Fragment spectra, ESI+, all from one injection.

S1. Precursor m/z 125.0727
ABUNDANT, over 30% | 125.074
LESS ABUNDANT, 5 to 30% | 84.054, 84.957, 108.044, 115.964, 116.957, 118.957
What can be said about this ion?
Likely inorganic or metal-containing ion. This scan alone may not settle the call. Confidence 0.53. Retention time: 10.3 min.

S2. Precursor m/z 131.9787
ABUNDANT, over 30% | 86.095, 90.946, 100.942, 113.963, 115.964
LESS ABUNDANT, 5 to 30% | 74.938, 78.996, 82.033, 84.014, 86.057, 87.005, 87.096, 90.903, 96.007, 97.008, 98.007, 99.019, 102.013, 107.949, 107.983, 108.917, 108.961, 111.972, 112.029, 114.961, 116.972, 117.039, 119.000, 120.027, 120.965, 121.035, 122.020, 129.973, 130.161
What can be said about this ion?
Likely inorganic or metal-containing ion. Confidence 0.80. Retention time: 15.0 min.

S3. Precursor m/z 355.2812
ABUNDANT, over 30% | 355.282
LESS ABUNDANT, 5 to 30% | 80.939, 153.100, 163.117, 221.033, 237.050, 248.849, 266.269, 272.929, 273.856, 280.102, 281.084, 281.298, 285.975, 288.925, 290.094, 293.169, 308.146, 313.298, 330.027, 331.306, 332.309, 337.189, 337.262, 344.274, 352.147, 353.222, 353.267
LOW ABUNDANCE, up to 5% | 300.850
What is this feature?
Ion formula probably C21H39O4+. This scan alone may not settle the call. Retention time: 9.2 min.

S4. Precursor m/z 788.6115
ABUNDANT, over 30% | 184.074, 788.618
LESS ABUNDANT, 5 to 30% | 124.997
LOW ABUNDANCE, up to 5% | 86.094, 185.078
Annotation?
Ion formula probably C44H87NO8P+. This scan alone may not settle the call. Confidence 0.73. Retention time: 10.2 min.

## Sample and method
Mass spectrometer: maXis
Study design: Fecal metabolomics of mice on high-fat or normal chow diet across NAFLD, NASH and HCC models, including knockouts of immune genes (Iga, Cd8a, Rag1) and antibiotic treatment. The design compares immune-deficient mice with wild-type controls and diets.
Sample metadata: run type: blank; method: reverse phase C18, ESI positive, maXis Impact HD
Dataset: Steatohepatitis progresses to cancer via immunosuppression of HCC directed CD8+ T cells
